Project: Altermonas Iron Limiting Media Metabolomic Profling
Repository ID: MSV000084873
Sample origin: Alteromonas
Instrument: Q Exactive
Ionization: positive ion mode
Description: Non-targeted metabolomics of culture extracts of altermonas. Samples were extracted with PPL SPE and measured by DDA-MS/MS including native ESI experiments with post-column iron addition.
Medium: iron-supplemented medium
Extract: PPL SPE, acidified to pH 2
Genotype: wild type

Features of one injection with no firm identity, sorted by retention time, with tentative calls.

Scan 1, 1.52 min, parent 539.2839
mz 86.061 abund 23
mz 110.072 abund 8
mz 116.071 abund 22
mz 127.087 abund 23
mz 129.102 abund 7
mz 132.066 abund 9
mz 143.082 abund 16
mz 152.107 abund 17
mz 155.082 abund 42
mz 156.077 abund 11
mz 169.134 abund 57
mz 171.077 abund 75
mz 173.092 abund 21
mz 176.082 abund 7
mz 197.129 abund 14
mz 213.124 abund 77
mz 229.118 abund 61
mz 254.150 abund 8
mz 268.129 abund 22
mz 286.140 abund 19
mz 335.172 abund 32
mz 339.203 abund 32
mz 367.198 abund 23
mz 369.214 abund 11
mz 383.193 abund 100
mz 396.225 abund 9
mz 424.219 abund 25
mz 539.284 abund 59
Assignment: C24H39N6O8+; most likely C24H38N6O8 as [M+H]+. No structure assigned. Class: Polypeptides. A better scan would help confirm this. (p = 0.82).
Peak formulas, by exact mass: 86.061: C4H8NO+ | 110.072: C5H8N3+ | 116.071: C5H10NO2+ | 127.087: C6H11N2O+ | 129.102: C6H13N2O+ | 132.066: C5H10NO3+ | 143.082: C6H11N2O2+ | 152.107: C9H14NO+ | 155.082: C7H11N2O2+ | 156.077: C6H10N3O2+ | 169.134: C9H17N2O+ | 171.077: C7H11N2O3+ | 173.092: C7H13N2O3+ | 176.082: C9H10N3O+ | 197.129: C10H17N2O2+ | 213.124: C10H17N2O3+ | 229.118: C10H17N2O4+ | 254.150: C12H20N3O3+ | 268.129: C12H18N3O4+ | 286.140: C12H20N3O5+ | 367.198: C17H27N4O5+ | 369.214: C17H29N4O5+ | 383.193: C17H27N4O6+ | 396.225: C18H30N5O5+ | 424.219: C19H30N5O6+ | 539.284: precursor
Ranked candidates for C24H38N6O8 [M+H]+: CC(C)C(N)C(=O)NCC(=O)N1CCCC1C(=O)N1CC(O)CC1C(=O)NCC(=O)N1CCCC1C(=O)O (in silico) (0.15) | not listed (0.85)

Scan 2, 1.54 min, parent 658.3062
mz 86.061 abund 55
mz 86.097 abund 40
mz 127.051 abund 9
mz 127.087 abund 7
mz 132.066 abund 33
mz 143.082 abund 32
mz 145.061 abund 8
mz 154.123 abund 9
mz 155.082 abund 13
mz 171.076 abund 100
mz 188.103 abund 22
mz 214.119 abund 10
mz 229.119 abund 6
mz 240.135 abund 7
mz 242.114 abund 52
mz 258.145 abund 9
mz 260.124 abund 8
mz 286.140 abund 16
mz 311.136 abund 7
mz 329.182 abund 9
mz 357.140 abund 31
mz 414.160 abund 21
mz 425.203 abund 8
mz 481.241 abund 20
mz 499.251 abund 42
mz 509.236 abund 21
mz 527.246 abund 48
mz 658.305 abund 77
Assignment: C27H44N7O12+; most likely C27H43N7O12 as [M+H]+. No structure assigned. (p = 0.81).
Peak formulas, by exact mass: 86.061: C4H8NO+ | 86.097: C5H12N+ | 127.051: C5H7N2O2+ | 127.087: C6H11N2O+ | 132.066: C5H10NO3+ | 143.082: C6H11N2O2+ | 145.061: C5H9N2O3+ | 154.123: C9H16NO+ | 155.082: C7H11N2O2+ | 171.076: C7H11N2O3+ | 188.103: C7H14N3O3+ | 214.119: C9H16N3O3+ | 229.119: C10H17N2O4+ | 240.135: C11H18N3O3+ | 242.114: C10H16N3O4+ | 258.145: C11H20N3O4+ | 260.124: C10H18N3O5+ | 311.136: C13H19N4O5+ | 527.246: C22H35N6O9+ | 658.305: precursor

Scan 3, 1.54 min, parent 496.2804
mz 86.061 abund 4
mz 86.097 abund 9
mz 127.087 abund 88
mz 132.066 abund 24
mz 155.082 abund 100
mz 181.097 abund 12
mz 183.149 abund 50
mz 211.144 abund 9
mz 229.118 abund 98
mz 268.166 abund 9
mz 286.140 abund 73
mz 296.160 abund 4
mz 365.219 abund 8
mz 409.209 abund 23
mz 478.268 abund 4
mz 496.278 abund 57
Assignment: Candidate ion formulas, none certain: C28H38N3O5+ (90% of fragment height). If right, neutral C28H37N3O5, [M+H]+. Assuming C28H38N3O5+: fragment formulas: 296.160 C14H22N3O4+, 286.140 C12H20N3O5+, 268.166 C13H22N3O3+, 229.118 C10H17N2O4+, 211.144 C11H19N2O2+, 183.149 C10H19N2O+, 181.097 C9H13N2O2+, 155.082 C7H11N2O2+, 132.066 C5H10NO3+, 127.087 C6H11N2O+, 86.097 C5H12N+. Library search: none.

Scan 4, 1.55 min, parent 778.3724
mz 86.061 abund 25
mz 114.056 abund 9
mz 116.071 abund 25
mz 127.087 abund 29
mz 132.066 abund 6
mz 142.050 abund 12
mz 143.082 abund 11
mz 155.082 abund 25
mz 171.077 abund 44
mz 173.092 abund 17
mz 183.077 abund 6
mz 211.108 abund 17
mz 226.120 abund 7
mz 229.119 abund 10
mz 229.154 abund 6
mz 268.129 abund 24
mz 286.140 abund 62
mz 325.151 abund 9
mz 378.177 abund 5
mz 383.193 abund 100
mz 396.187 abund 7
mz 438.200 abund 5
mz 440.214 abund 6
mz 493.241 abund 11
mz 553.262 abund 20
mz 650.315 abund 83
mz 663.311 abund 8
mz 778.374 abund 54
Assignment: C34H52N9O12+; most likely C34H51N9O12 as [M+H]+. No structure assigned. Class: Polypeptides. (p = 0.81).
Peak formulas, by exact mass: 86.061: C4H8NO+ | 114.056: C5H8NO2+ | 116.071: C5H10NO2+ | 127.087: C6H11N2O+ | 132.066: C5H10NO3+ | 142.050: C6H8NO3+ | 143.082: C6H11N2O2+ | 155.082: C7H11N2O2+ | 171.077: C7H11N2O3+ | 173.092: C7H13N2O3+ | 183.077: C8H11N2O3+ | 211.108: C10H15N2O3+ | 226.120: C10H16N3O3+ | 229.154: C11H21N2O3+ | 268.129: C12H18N3O4+ | 286.140: C12H20N3O5+ | 553.262: C24H37N6O9+ | 650.315: C29H44N7O10+ | 778.374: precursor

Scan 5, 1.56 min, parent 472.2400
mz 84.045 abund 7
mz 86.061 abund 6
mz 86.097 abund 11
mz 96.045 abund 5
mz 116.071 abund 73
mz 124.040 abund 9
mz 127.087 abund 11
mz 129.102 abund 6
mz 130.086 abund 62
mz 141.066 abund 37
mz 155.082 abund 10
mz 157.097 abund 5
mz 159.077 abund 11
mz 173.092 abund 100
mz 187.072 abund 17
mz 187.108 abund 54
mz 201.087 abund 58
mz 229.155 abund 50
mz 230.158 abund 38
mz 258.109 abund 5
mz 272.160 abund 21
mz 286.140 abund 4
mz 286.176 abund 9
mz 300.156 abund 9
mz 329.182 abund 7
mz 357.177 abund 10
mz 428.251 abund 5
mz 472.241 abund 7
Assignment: C20H34N5O8+; most likely C20H33N5O8 as [M+H]+. No structure assigned. A better scan would help confirm this. (p = 0.83).
Peak formulas, by exact mass: 84.045: C4H6NO+ | 86.061: C4H8NO+ | 86.097: C5H12N+ | 96.045: C5H6NO+ | 116.071: C5H10NO2+ | 124.040: C6H6NO2+ | 127.087: C6H11N2O+ | 129.102: C6H13N2O+ | 130.086: C6H12NO2+ | 141.066: C6H9N2O2+ | 155.082: C7H11N2O2+ | 157.097: C7H13N2O2+ | 159.077: C6H11N2O3+ | 173.092: C7H13N2O3+ | 187.072: C7H11N2O4+ | 187.108: C8H15N2O3+ | 201.087: C8H13N2O4+ | 229.155: C11H21N2O3+ | 258.109: C10H16N3O5+ | 272.160: C12H22N3O4+ | 286.140: C12H20N3O5+ | 286.176: C13H24N3O4+ | 300.156: C13H22N3O5+ | 329.182: C14H25N4O5+ | 357.177: C15H25N4O6+ | 428.251: C19H34N5O6+ | 472.241: precursor

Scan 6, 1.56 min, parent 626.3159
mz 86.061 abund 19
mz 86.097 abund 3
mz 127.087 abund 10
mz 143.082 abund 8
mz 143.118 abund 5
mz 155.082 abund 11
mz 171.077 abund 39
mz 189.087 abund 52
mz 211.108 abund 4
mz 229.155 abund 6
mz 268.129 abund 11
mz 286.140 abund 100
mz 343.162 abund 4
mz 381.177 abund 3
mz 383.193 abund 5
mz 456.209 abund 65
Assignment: C27H44N7O10+; most likely C27H43N7O10 as [M+H]+. No structure assigned. (p = 0.86).
Peak formulas, by exact mass: 86.061: C4H8NO+ | 127.087: C6H11N2O+ | 143.082: C6H11N2O2+ | 143.118: C7H15N2O+ | 155.082: C7H11N2O2+ | 171.077: C7H11N2O3+ | 189.087: C7H13N2O4+ | 229.155: C11H21N2O3+ | 268.129: C12H18N3O4+ | 286.140: C12H20N3O5+ | 456.209: C19H30N5O8+

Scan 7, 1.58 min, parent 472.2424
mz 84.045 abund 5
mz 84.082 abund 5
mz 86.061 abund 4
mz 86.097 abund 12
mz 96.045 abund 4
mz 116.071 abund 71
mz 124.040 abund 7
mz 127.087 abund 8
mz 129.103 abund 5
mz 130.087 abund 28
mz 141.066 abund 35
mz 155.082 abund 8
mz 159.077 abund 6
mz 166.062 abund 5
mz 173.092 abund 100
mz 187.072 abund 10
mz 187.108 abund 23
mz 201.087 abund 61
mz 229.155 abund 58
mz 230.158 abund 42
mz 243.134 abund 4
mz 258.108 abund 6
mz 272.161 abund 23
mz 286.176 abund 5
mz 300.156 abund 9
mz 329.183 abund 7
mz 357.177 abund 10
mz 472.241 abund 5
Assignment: C20H34N5O8+; most likely C20H33N5O8 as [M+H]+. No structure assigned. A better scan would help confirm this. (p = 0.71).
Peak formulas, by exact mass: 84.045: C4H6NO+ | 84.082: C5H10N+ | 86.061: C4H8NO+ | 86.097: C5H12N+ | 96.045: C5H6NO+ | 116.071: C5H10NO2+ | 124.040: C6H6NO2+ | 127.087: C6H11N2O+ | 129.103: C6H13N2O+ | 130.087: C6H12NO2+ | 141.066: C6H9N2O2+ | 155.082: C7H11N2O2+ | 159.077: C6H11N2O3+ | 166.062: C7H8N3O2+ | 173.092: C7H13N2O3+ | 187.072: C7H11N2O4+ | 187.108: C8H15N2O3+ | 201.087: C8H13N2O4+ | 229.155: C11H21N2O3+ | 243.134: C11H19N2O4+ | 258.108: C10H16N3O5+ | 272.161: C12H22N3O4+ | 286.176: C13H24N3O4+ | 300.156: C13H22N3O5+ | 329.183: C14H25N4O5+ | 357.177: C15H25N4O6+ | 472.241: precursor

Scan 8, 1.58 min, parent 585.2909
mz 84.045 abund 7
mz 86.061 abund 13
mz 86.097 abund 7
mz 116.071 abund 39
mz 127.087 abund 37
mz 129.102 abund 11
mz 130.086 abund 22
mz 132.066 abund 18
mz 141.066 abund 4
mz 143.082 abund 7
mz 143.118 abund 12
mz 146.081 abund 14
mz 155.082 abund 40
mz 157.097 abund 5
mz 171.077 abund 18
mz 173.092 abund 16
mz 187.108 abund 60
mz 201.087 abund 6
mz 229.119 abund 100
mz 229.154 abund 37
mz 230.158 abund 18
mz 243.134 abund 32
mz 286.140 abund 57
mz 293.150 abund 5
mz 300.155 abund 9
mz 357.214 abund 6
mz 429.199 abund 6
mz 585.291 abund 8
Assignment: Tentative composition C25H41N6O10+. A better scan would help confirm this. (p = 0.58).
Peak formulas, by exact mass: 84.045: C4H6NO+ | 86.061: C4H8NO+ | 86.097: C5H12N+ | 116.071: C5H10NO2+ | 127.087: C6H11N2O+ | 129.102: C6H13N2O+ | 130.086: C6H12NO2+ | 132.066: C5H10NO3+ | 143.082: C6H11N2O2+ | 143.118: C7H15N2O+ | 146.081: C6H12NO3+ | 155.082: C7H11N2O2+ | 157.097: C7H13N2O2+ | 171.077: C7H11N2O3+ | 173.092: C7H13N2O3+ | 187.108: C8H15N2O3+ | 201.087: C8H13N2O4+ | 229.119: C10H17N2O4+ | 243.134: C11H19N2O4+ | 286.140: C12H20N3O5+ | 293.150: C15H21N2O4+ | 300.155: C13H22N3O5+ | 429.199: C18H29N4O8+ | 585.291: precursor

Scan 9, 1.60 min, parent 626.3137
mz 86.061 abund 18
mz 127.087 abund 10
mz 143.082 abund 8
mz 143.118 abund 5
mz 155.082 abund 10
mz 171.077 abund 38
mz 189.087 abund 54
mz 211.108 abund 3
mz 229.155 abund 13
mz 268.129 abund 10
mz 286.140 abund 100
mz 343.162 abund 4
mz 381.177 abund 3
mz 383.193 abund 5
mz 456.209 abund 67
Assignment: C27H44N7O10+; most likely C27H43N7O10 as [M+H]+. No structure assigned. (p = 0.86).
Peak formulas, by exact mass: 86.061: C4H8NO+ | 127.087: C6H11N2O+ | 143.082: C6H11N2O2+ | 143.118: C7H15N2O+ | 155.082: C7H11N2O2+ | 171.077: C7H11N2O3+ | 189.087: C7H13N2O4+ | 229.155: C11H21N2O3+ | 268.129: C12H18N3O4+ | 286.140: C12H20N3O5+ | 456.209: C19H30N5O8+

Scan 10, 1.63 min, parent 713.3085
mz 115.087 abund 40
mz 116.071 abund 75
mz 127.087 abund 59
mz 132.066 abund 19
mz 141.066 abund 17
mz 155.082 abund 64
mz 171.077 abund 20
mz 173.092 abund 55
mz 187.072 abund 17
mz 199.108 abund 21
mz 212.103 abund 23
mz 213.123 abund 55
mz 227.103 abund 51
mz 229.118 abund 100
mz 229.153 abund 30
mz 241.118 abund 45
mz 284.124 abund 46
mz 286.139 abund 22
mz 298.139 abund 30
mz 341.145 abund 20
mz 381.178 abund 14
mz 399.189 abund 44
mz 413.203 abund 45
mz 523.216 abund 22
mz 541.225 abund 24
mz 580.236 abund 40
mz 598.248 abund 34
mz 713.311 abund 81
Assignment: Fragments with one fitting formula: 173.092 C7H13N2O3+, 171.077 C7H11N2O3+, 155.082 C7H11N2O2+, 141.066 C6H9N2O2+, 132.066 C5H10NO3+, 127.087 C6H11N2O+, 116.071 C5H10NO2+, 115.087 C5H11N2O+. Candidate ion formulas, none certain: C28H49N4O17+ (96% of fragment height). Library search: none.

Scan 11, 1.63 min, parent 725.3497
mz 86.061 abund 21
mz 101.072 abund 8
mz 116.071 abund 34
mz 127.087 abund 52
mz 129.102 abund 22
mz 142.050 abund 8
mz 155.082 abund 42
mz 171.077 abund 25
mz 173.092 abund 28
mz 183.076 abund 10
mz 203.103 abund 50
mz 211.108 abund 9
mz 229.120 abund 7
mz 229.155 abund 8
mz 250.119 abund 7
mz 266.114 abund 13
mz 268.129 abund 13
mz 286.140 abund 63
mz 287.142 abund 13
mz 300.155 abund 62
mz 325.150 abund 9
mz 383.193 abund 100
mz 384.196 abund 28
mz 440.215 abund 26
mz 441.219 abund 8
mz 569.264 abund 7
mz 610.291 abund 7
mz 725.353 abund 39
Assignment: Fragments with one fitting formula: 173.092 C7H13N2O3+, 171.077 C7H11N2O3+, 155.082 C7H11N2O2+, 142.050 C6H8NO3+, 129.102 C6H13N2O+, 127.087 C6H11N2O+, 116.071 C5H10NO2+, 101.072 C4H9N2O+, 86.061 C4H8NO+. No formula scored well. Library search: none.

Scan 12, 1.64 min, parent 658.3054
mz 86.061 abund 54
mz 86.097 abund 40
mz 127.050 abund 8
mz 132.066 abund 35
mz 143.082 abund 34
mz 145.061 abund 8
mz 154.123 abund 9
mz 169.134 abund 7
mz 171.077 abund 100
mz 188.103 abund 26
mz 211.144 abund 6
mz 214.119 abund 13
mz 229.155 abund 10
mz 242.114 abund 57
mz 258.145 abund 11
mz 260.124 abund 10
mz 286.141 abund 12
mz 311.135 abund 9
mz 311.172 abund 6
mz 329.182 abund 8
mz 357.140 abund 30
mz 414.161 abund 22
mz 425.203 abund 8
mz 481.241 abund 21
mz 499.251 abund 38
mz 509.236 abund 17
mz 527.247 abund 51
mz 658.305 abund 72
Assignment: C27H44N7O12+; most likely C27H43N7O12 as [M+H]+. No structure assigned. (p = 0.81).
Peak formulas, by exact mass: 86.061: C4H8NO+ | 86.097: C5H12N+ | 127.050: C5H7N2O2+ | 132.066: C5H10NO3+ | 143.082: C6H11N2O2+ | 145.061: C5H9N2O3+ | 154.123: C9H16NO+ | 169.134: C9H17N2O+ | 171.077: C7H11N2O3+ | 188.103: C7H14N3O3+ | 211.144: C11H19N2O2+ | 214.119: C9H16N3O3+ | 229.155: C11H21N2O3+ | 242.114: C10H16N3O4+ | 258.145: C11H20N3O4+ | 260.124: C10H18N3O5+ | 311.172: C14H23N4O4+ | 414.161: C15H28NO12+ | 527.247: C22H35N6O9+ | 658.305: precursor

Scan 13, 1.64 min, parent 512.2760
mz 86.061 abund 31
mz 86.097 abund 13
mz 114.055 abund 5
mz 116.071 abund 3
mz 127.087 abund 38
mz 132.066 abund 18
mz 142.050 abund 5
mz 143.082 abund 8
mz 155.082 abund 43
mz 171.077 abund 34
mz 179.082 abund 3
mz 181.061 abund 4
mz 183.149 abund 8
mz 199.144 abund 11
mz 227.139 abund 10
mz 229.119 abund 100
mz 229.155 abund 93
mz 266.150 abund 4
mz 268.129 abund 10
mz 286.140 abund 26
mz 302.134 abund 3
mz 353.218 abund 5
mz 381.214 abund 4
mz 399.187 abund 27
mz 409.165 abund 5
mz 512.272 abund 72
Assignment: Candidate ion formulas, none certain: C28H38N3O6+ (91% of fragment height). If right, neutral C28H37N3O6, [M+H]+. Assuming C28H38N3O6+: main product ions: 409.165 C24H25O6+, 286.140 C12H20N3O5+, 268.129 C12H18N3O4+, 229.155 C11H21N2O3+, 229.119 C10H17N2O4+, 227.139 C11H19N2O3+, 199.144 C10H19N2O2+, 183.149 C10H19N2O+, 171.077 C7H11N2O3+, 155.082 C7H11N2O2+, 143.082 C6H11N2O2+, 142.050 C6H8NO3+, 132.066 C5H10NO3+, 127.087 C6H11N2O+, 114.055 C5H8NO2+, 86.097 C5H12N+, 86.061 C4H8NO+. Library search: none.

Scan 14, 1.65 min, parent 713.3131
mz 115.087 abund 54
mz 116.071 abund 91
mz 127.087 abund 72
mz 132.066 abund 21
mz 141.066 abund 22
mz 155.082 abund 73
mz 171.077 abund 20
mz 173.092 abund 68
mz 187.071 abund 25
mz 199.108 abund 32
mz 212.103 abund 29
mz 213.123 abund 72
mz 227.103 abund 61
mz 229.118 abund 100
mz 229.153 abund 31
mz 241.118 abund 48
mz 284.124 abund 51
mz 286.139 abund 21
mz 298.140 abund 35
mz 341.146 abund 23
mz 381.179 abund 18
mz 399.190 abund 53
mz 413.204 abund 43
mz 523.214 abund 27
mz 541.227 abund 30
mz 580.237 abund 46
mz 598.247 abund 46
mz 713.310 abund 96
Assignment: Fragments with one fitting formula: 173.092 C7H13N2O3+, 171.077 C7H11N2O3+, 155.082 C7H11N2O2+, 141.066 C6H9N2O2+, 132.066 C5H10NO3+, 127.087 C6H11N2O+, 116.071 C5H10NO2+, 115.087 C5H11N2O+. No formula scored well. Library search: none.

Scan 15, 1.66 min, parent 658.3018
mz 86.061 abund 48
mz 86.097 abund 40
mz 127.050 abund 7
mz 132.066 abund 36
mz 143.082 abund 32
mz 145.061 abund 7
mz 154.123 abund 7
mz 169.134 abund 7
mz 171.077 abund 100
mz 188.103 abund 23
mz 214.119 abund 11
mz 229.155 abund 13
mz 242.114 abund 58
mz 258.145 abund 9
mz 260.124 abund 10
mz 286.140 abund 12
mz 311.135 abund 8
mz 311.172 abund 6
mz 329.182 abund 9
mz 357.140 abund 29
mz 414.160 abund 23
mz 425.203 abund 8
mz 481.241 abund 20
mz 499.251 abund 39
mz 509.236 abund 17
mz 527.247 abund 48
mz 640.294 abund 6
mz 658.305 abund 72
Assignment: C27H44N7O12+; most likely C27H43N7O12 as [M+H]+. No structure assigned. (p = 0.81).
Peak formulas, by exact mass: 86.061: C4H8NO+ | 86.097: C5H12N+ | 127.050: C5H7N2O2+ | 132.066: C5H10NO3+ | 143.082: C6H11N2O2+ | 145.061: C5H9N2O3+ | 154.123: C9H16NO+ | 169.134: C9H17N2O+ | 171.077: C7H11N2O3+ | 188.103: C7H14N3O3+ | 214.119: C9H16N3O3+ | 229.155: C11H21N2O3+ | 242.114: C10H16N3O4+ | 258.145: C11H20N3O4+ | 260.124: C10H18N3O5+ | 286.140: C12H20N3O5+ | 311.172: C14H23N4O4+ | 414.160: C15H28NO12+ | 527.247: C22H35N6O9+ | 640.294: C27H42N7O11+ | 658.305: precursor

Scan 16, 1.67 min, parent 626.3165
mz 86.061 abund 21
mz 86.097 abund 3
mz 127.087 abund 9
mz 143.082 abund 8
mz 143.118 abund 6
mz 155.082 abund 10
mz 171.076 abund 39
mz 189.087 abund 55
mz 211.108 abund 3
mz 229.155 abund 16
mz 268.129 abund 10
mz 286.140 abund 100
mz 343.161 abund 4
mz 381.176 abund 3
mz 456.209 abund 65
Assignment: C27H44N7O10+; most likely C27H43N7O10 as [M+H]+. No structure assigned. (p = 0.86).
Peak formulas, by exact mass: 86.061: C4H8NO+ | 127.087: C6H11N2O+ | 143.082: C6H11N2O2+ | 143.118: C7H15N2O+ | 155.082: C7H11N2O2+ | 171.076: C7H11N2O3+ | 189.087: C7H13N2O4+ | 229.155: C11H21N2O3+ | 268.129: C12H18N3O4+ | 286.140: C12H20N3O5+ | 456.209: C19H30N5O8+

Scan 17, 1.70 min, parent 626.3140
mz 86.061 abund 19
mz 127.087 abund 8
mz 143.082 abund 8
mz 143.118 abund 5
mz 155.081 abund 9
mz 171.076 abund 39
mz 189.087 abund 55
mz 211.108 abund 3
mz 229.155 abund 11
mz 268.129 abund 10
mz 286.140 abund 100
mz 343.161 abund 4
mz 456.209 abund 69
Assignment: C27H44N7O10+; most likely C27H43N7O10 as [M+H]+. No structure assigned. (p = 0.86).
Peak formulas, by exact mass: 86.061: C4H8NO+ | 127.087: C6H11N2O+ | 143.082: C6H11N2O2+ | 143.118: C7H15N2O+ | 155.081: C7H11N2O2+ | 171.076: C7H11N2O3+ | 189.087: C7H13N2O4+ | 229.155: C11H21N2O3+ | 268.129: C12H18N3O4+ | 286.140: C12H20N3O5+ | 456.209: C19H30N5O8+

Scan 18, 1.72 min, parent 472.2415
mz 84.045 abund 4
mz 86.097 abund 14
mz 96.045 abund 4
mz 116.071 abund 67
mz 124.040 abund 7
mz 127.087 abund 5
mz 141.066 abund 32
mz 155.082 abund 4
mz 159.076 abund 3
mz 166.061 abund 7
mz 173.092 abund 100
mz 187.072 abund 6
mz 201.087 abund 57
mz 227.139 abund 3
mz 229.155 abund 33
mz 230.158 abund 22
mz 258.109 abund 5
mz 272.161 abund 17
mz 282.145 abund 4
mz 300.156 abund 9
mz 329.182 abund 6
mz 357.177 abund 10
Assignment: Tentative composition C20H34N5O8+. A better scan would help confirm this. (p = 0.72).
Peak formulas, by exact mass: 84.045: C4H6NO+ | 86.097: C5H12N+ | 116.071: C5H10NO2+ | 124.040: C6H6NO2+ | 127.087: C6H11N2O+ | 141.066: C6H9N2O2+ | 166.061: C7H8N3O2+ | 173.092: C7H13N2O3+ | 187.072: C7H11N2O4+ | 201.087: C8H13N2O4+ | 229.155: C11H21N2O3+ | 258.109: C10H16N3O5+ | 272.161: C12H22N3O4+ | 300.156: C13H22N3O5+ | 329.182: C14H25N4O5+ | 357.177: C15H25N4O6+

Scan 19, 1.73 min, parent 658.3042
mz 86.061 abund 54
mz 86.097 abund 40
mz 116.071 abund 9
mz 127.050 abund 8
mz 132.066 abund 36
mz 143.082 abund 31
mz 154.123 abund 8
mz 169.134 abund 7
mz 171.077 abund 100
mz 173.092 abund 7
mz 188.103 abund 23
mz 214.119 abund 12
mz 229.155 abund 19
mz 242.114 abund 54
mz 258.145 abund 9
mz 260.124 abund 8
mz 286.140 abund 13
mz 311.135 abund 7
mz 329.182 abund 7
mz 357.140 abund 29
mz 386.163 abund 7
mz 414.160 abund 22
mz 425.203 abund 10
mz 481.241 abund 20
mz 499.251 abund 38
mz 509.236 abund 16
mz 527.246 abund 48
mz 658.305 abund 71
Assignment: C27H44N7O12+; most likely C27H43N7O12 as [M+H]+. No structure assigned. (p = 0.81).
Peak formulas, by exact mass: 86.061: C4H8NO+ | 86.097: C5H12N+ | 116.071: C5H10NO2+ | 127.050: C5H7N2O2+ | 132.066: C5H10NO3+ | 143.082: C6H11N2O2+ | 154.123: C9H16NO+ | 169.134: C9H17N2O+ | 171.077: C7H11N2O3+ | 173.092: C7H13N2O3+ | 188.103: C7H14N3O3+ | 214.119: C9H16N3O3+ | 229.155: C11H21N2O3+ | 242.114: C10H16N3O4+ | 258.145: C11H20N3O4+ | 260.124: C10H18N3O5+ | 386.163: C10H24N7O9+ | 527.246: C22H35N6O9+ | 658.305: precursor
